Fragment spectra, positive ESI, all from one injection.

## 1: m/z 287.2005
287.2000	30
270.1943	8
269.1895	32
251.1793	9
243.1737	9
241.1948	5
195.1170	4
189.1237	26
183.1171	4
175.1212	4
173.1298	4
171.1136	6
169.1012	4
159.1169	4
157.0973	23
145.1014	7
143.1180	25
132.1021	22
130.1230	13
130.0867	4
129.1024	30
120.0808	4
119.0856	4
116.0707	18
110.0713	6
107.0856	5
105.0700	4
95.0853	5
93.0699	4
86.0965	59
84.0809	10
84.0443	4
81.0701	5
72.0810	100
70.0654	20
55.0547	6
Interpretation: Mass differences fit H2O to 269.1895. Low-mass fragments fit 145.1014 C11H13+, 107.0856 C8H11+, 95.0853 C7H11+, 86.0965 C5H12N+, 84.0809 C5H10N+, 72.0810 C4H10N+, 70.0654 C4H8N+, 55.0547 C4H7+. Commonly read as 86.0965 (leucine or isoleucine immonium), 70.0654 (proline immonium), though other structures fit. Formula: undetermined. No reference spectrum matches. It comes off at 116 s.

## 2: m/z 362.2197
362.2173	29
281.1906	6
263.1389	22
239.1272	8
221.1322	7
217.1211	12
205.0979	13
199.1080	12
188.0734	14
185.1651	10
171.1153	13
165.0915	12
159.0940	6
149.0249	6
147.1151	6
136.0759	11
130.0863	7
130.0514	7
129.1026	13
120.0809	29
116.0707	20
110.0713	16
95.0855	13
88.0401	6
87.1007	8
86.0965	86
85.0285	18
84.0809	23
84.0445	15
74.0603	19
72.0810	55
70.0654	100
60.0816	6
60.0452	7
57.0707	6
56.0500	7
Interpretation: Low-mass fragments fit 120.0809 C8H10N+, 116.0707 C5H10NO2+, 95.0855 C7H11+, 88.0401 C3H6NO2+, 86.0965 C5H12N+, 85.0285 C4H5O2+, 84.0809 C5H10N+, 84.0445 C4H6NO+, 74.0603 C3H8NO+, 72.0810 C4H10N+, 70.0654 C4H8N+, 60.0816 C3H10N+, 60.0452 C2H6NO+, 57.0707 C4H9+, 56.0500 C3H6N+. Commonly read as 120.0809 (phenylalanine immonium), 86.0965 (leucine or isoleucine immonium), 85.0285 (the acylcarnitine marker), though other structures fit. Formula: undetermined. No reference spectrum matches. It comes off at 117 s.

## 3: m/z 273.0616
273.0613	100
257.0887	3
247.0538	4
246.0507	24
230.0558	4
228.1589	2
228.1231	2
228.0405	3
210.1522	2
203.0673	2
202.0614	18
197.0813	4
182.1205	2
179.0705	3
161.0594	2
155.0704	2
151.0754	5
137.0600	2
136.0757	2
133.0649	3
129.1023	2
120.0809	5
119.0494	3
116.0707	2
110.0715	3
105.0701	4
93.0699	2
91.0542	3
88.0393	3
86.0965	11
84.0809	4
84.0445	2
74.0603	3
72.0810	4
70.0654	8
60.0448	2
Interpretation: Tentative composition C12H9N4O4+. This scan alone may not settle the call. It comes off at 117 s.

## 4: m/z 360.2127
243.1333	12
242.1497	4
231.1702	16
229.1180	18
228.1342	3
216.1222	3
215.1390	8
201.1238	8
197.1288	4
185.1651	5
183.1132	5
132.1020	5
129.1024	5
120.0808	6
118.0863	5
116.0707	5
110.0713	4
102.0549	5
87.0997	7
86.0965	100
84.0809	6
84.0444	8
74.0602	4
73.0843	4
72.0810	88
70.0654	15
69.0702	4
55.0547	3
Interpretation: Likely formula C16H29N3O6 ([M+H]+, ion C16H30N3O6+). It comes off at 117 s.
Structure candidates for C16H29N3O6 [M+H]+, most likely first: Val-Glu-Ile, CCC(C)C(NC(=O)C(CCC(=O)O)NC(=O)C(N)C(C)C)C(=O)O: 0.07; Glu-Val-Ile, CCC(C)C(NC(=O)C(NC(=O)C(N)CCC(=O)O)C(C)C)C(=O)O: 0.03; other: 0.90
Peak assignments: 70.0654 C4H8N+; 72.0810 C4H10N+; 84.0444 C4H6NO+; 84.0809 C5H10N+; 86.0965 C5H12N+; 102.0549 C4H8NO2+; 116.0707 C5H10NO2+; 118.0863 C5H12NO2+; 120.0808 C8H10N+; 129.1024 C6H13N2O+; 132.1020 C6H14NO2+; 183.1132 C9H15N2O2+; 185.1651 C10H21N2O+; 197.1288 C10H17N2O2+; 201.1238 C9H17N2O3+; 215.1390 C10H19N2O3+; 229.1180 C10H17N2O4+; 231.1702 C11H23N2O3+; 242.1497 C11H20N3O3+; 243.1333 C11H19N2O4+

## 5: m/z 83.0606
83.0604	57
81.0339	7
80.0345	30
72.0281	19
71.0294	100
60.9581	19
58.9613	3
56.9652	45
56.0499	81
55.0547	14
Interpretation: Ion formula C4H7N2+; adduct and structure open. This scan alone may not settle the call. Much of the strong signal is not assigned to this ion. It comes off at 119 s.

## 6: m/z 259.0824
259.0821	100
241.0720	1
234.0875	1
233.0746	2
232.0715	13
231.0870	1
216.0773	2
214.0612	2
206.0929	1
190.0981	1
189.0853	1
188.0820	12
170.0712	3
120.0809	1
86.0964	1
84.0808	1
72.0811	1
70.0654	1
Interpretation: Likely formula C12H10N4O3 ([M+H]+, ion C12H11N4O3+). Class: Pteridines and derivatives. It comes off at 121 s.
Structure candidates for C12H10N4O3 [M+H]+, most likely first: 11-hydroxylumichrome, Cc1cc2nc3[nH]c(=O)[nH]c(=O)c3nc2cc1CO: 0.17; 8-methoxy-7-methyl-1H-benzo[g]pteridine-2,4-dione, COc1cc2nc3[nH]c(=O)[nH]c(=O)c3nc2cc1C: 0.04; 8-(hydroxymethyl)-7-methyl-1H-benzo[g]pteridine-2,4-dione, Cc1cc2nc3c(=O)[nH]c(=O)nc-3[nH]c2cc1CO (in silico): 0.03; other: 0.76
Peak assignments: 170.0712 C10H8N3+ (loss of C2H3NO3); 188.0820 C10H10N3O+ (loss of C2HNO2); 214.0612 C11H8N3O2+ (loss of CH3NO); 216.0773 C11H10N3O2+ (loss of HNCO); 231.0870 C11H11N4O2+ (loss of CO); 232.0715 C11H10N3O3+ (loss of HCN); 241.0720 C12H9N4O2+ (loss of H2O); 259.0821 C12H11N4O3+ precursor

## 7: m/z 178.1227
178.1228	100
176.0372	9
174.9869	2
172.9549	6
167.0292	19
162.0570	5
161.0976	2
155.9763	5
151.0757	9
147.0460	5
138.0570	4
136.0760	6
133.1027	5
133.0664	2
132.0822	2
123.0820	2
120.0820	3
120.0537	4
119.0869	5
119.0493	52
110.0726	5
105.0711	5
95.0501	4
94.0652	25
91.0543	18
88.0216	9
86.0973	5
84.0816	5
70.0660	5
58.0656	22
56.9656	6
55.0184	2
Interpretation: Likely formula C11H15NO ([M+H]+, ion C11H16NO+). It comes off at 121 s.
Structure candidates for C11H15NO [M+H]+, most likely first: N-(4-propan-2-ylphenyl)acetamide, CC(=O)Nc1ccc(C(C)C)cc1: 0.09; 3-methyl-N-phenylbutanamide, CC(C)CC(=O)Nc1ccccc1: 0.07; 4-methyl-N-propan-2-ylbenzamide, Cc1ccc(C(=O)NC(C)C)cc1: 0.04; other: 0.80
Peak assignments: 58.0656 C3H8N+; 70.0660 C4H8N+; 84.0816 C5H10N+ (loss of C6H6O); 86.0973 C5H12N+ (loss of C6H4O); 91.0543 C7H7+ (loss of C4H9NO); 94.0652 C6H8N+ (loss of C5H8O); 95.0501 C6H7O+ (loss of C5H9N); 119.0493 C8H7O+ (loss of C3H9N); 136.0760 C8H10NO+ (loss of C3H6); 178.1228 C11H16NO+ precursor

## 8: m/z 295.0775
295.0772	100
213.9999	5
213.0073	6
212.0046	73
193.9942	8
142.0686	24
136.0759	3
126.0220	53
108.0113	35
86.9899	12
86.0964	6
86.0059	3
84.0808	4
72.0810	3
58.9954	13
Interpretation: Likely formula C10H18N2O4S2 ([M+H]+, ion C10H19N2O4S2+). Class: Carboxylic acids and derivatives. It comes off at 122 s.
Structure candidates for C10H18N2O4S2 [M+H]+, most likely first: CCC(C)C1=NC(C(=O)NCCS(=O)(=O)O)CS1: 0.48; other: 0.52
Peak assignments: 58.9954 C2H3S+; 84.0808 C5H10N+; 86.0059 C3H4NS+; 86.0964 C5H12N+; 86.9899 C3H3OS+; 108.0113 C2H6NO2S+; 126.0220 C2H8NO3S+; 142.0686 C7H12NS+; 193.9942 C5H8NO3S2+; 212.0046 C5H10NO4S2+ (loss of C5H9N); 213.9999 C8H8NO2S2+ (loss of C2H11NO2); 295.0772 C10H19N2O4S2+ precursor

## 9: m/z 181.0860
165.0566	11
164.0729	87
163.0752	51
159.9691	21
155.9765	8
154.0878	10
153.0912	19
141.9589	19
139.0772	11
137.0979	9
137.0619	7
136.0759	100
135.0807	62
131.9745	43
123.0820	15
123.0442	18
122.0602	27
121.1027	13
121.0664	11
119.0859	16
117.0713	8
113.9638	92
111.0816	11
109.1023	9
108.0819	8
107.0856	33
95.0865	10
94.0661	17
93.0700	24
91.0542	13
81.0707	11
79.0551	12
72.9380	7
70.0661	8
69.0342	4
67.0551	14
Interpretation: Ion formula C10H13O3+; adduct and structure open. Much of the strong signal is not assigned to this ion. It comes off at 125 s.

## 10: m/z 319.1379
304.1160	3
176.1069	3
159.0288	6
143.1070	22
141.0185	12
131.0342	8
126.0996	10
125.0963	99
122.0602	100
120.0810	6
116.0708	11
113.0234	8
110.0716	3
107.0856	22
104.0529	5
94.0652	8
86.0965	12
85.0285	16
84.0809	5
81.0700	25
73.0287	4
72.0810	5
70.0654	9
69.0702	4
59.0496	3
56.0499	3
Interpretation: Mass differences fit C6H8O6 to 143.1070. Low-mass fragments fit 120.0810 C8H10N+, 116.0708 C5H10NO2+, 113.0234 C5H5O3+, 107.0856 C8H11+, 94.0652 C6H8N+, 86.0965 C5H12N+, 85.0285 C4H5O2+, 81.0700 C6H9+, 72.0810 C4H10N+, 70.0654 C4H8N+. Formula: undetermined. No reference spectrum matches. It comes off at 125 s.

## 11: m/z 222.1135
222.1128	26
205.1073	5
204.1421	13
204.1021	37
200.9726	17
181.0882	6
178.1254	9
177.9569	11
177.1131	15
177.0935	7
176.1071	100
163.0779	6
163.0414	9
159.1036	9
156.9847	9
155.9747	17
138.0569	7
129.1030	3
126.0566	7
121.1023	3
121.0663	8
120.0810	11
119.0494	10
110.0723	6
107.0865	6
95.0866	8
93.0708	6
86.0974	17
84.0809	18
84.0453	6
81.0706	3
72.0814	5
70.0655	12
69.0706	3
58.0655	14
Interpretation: Likely formula C12H15NO3 ([M+H]+, ion C12H16NO3+). This scan alone may not settle the call. It comes off at 127 s.
Peak assignments: 58.0655 C3H8N+; 70.0655 C4H8N+; 72.0814 C4H10N+; 84.0453 C4H6NO+; 84.0809 C5H10N+; 86.0974 C5H12N+; 93.0708 C7H9+; 95.0866 C7H11+; 107.0865 C8H11+; 119.0494 C8H7O+; 120.0810 C8H10N+; 176.1071 C11H14NO+ (loss of CH2O2); 204.1021 C12H14NO2+ (loss of H2O); 222.1128 C12H16NO3+ precursor

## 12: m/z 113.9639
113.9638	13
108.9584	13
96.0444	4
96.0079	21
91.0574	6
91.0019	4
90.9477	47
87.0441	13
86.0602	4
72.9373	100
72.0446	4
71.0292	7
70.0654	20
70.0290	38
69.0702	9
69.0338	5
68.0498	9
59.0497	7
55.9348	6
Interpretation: Probably not a sample metabolite as such: iron adduct ion, FeC2H4NO+. It comes off at 129 s.

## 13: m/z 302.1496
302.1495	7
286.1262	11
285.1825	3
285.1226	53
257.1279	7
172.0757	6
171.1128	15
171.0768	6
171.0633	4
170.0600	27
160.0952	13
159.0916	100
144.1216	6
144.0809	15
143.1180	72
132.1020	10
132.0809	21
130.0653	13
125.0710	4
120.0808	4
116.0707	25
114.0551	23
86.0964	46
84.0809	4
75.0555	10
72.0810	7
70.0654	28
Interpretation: [M+H]+ of C16H19N3O3; probably trp-pro, NC(Cc1c[nH]c2ccccc12)C(=O)N1CCCC1C(=O)O or a near isomer. Class: Carboxylic acids and derivatives. It comes off at 129 s.
Structure candidates for C16H19N3O3 [M+H]+, most likely first: trp-pro, NC(Cc1c[nH]c2ccccc12)C(=O)N1CCCC1C(=O)O: 0.80; other: 0.20
Peak assignments: 70.0654 C4H8N+; 72.0810 C4H10N+; 75.0555 C2H7N2O+; 86.0964 C5H12N+; 114.0551 C5H8NO2+; 116.0707 C5H10NO2+; 120.0808 C8H10N+; 125.0710 C6H9N2O+; 130.0653 C9H8N+; 132.0809 C9H10N+; 132.1020 C6H14NO2+; 143.1180 C7H15N2O+; 144.0809 C10H10N+; 159.0916 C10H11N2+; 170.0600 C11H8NO+; 171.0768 C7H11N2O3+; 171.1128 C8H15N2O2+; 172.0757 C11H10NO+; 257.1279 C15H17N2O2+ (loss of CH3NO); 285.1226 C16H17N2O3+ (loss of NH3); 302.1495 C16H20N3O3+ precursor

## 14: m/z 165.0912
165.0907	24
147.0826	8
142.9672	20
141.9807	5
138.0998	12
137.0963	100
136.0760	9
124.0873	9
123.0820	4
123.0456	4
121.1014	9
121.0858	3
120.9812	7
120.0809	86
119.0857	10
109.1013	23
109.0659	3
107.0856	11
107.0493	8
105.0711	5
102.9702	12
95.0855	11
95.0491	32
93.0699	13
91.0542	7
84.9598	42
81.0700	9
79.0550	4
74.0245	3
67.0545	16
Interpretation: Mass differences fit CO to 137.0963, CH2O2 to 119.0857. Low-mass fragments fit 121.1014 C9H13+, 120.0809 C8H10N+, 119.0857 C9H11+, 109.1013 C8H13+, 107.0856 C8H11+, 95.0855 C7H11+, 93.0699 C7H9+, 91.0542 C7H7+, 81.0700 C6H9+, 67.0545 C5H7+. Commonly read as 120.0809 (phenylalanine immonium), though other structures fit. Formula: undetermined. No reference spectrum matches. It comes off at 131 s.

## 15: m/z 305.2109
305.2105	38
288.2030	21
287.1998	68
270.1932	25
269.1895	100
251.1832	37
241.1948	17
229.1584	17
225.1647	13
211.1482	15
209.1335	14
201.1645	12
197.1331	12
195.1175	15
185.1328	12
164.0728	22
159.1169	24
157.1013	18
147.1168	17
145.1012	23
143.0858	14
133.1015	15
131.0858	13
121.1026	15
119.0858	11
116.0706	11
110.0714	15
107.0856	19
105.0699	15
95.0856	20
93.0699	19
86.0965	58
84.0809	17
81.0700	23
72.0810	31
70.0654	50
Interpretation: Mass differences fit H2O to 287.1998, 2 H2O to 269.1895, CH2O2 + H2O to 241.1948. Low-mass fragments fit 159.1169 C12H15+, 157.1013 C12H13+, 147.1168 C11H15+, 145.1012 C11H13+, 143.0858 C11H11+, 133.1015 C10H13+, 131.0858 C10H11+, 119.0858 C9H11+, 107.0856 C8H11+, 105.0699 C8H9+, 95.0856 C7H11+, 93.0699 C7H9+, 86.0965 C5H12N+, 84.0809 C5H10N+, 81.0700 C6H9+, 72.0810 C4H10N+, 70.0654 C4H8N+. Commonly read as 86.0965 (leucine or isoleucine immonium), 84.0809 (lysine or pipecolate immonium), 70.0654 (proline immonium), though other structures fit. Formula: undetermined. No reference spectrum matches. It comes off at 132 s.

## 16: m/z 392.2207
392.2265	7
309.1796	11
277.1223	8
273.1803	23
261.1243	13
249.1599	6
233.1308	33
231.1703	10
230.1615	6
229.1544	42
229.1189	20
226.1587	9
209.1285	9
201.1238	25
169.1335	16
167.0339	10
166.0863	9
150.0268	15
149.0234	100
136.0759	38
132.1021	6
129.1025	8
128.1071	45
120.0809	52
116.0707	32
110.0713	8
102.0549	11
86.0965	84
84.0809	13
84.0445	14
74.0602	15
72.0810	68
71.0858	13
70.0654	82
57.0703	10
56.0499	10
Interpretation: [M+H]+ of C20H29N3O5; a weak lead is Tyr-Pro-Ile, CCC(C)C(NC(=O)C1CCCN1C(=O)C(N)Cc1ccc(O)cc1)C(=O)O or something close to it. It comes off at 132 s.
Peak assignments: 56.0499 C3H6N+; 57.0703 C4H9+; 70.0654 C4H8N+; 71.0858 C5H11+; 72.0810 C4H10N+; 74.0602 C3H8NO+; 84.0445 C4H6NO+; 84.0809 C5H10N+; 86.0965 C5H12N+; 102.0549 C4H8NO2+; 110.0713 C5H8N3+; 116.0707 C5H10NO2+; 120.0809 C8H10N+; 128.1071 C7H14NO+; 129.1025 C6H13N2O+; 132.1021 C6H14NO2+; 136.0759 C8H10NO+; 149.0234 C8H5O3+; 166.0863 C9H12NO2+; 167.0339 C8H7O4+; 169.1335 C9H17N2O+; 201.1238 C9H17N2O3+; 209.1285 C11H17N2O2+; 226.1587 C16H20N+; 229.1189 C10H17N2O4+; 229.1544 C11H21N2O3+; 231.1703 C11H23N2O3+; 249.1599 C14H21N2O2+; 261.1243 C14H17N2O3+; 273.1803 C13H25N2O4+; 277.1223 C19H17O2+; 309.1796 C16H25N2O4+ (loss of C4H5NO)

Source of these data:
Source: Mus musculus
Mass spectrometer: Q-Exactive
Study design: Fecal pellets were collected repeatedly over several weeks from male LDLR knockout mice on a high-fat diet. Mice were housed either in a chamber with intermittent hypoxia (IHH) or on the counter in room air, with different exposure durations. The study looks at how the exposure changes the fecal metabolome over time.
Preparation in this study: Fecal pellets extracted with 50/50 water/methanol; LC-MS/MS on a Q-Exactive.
Material: feces
Extract: 50/50 water/methanol
Medium: high-fat diet
Latitude and longitude as deposited: 32.84 N, 117.26 W
Cage: 12
Time: collection 9
Dose: 4 weeks
Treatment: room air control
Genotype: LDLR knockout
Setting: On counter
Dataset: Mouse Fecal Metabolites
Tags: Mouse, Fecal, Feces
